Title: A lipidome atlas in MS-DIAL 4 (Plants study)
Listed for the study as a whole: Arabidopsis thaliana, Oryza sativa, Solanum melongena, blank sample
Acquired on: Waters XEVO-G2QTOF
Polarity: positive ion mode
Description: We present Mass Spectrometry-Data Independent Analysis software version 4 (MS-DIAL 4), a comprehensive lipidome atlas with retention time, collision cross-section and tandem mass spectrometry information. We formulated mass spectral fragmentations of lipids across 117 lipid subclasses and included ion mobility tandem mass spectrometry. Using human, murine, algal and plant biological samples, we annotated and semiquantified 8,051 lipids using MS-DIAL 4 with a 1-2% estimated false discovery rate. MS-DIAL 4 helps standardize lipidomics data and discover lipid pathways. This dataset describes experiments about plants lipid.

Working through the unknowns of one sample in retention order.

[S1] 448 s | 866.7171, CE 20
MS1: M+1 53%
211.1471 195
259.2065 286 C18H27O+
567.4365 260
569.4269 206
569.4545 402 C37H61O4+
570.4545 249 C36H60NO4+
570.6688 190
571.4637 999 C36H61NO4+•
572.4629 370
595.4775 189 C39H63O4+
599.4943 377 C38H65NO4+•
600.5282 418 C43H68O+•
850.6970 276 C54H92NO6+ (loss of CH4)
866.7254 404 C55H96NO6+ (precursor)
Result: Ion formula probably C55H96NO6+. Likely class: Glycerolipids.

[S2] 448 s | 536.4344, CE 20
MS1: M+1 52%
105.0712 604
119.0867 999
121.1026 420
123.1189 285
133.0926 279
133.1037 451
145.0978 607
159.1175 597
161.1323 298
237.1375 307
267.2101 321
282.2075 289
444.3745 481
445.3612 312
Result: Low-mass fragments fit 161.1323 C12H17+, 159.1175 C12H15+, 119.0867 C9H11+, 105.0712 C8H9+.

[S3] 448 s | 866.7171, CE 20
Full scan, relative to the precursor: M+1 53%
263.2208 661 C14H31O4+
335.2272 350 C23H29NO+•
567.4393 360 C37H59O4+
569.4438 295 C36H59NO4+•
570.4475 383
571.4749 999 C37H63O4+
572.4546 282
572.4904 393 C33H66NO6+
595.4748 319 C39H63O4+
599.4987 557
599.5494 215
600.5244 442 C35H70NO6+
849.6962 686 C55H93O6+ (loss of NH3)
850.7126 334 C55H94O6+•
Result: Ion formula probably C55H96NO6+.
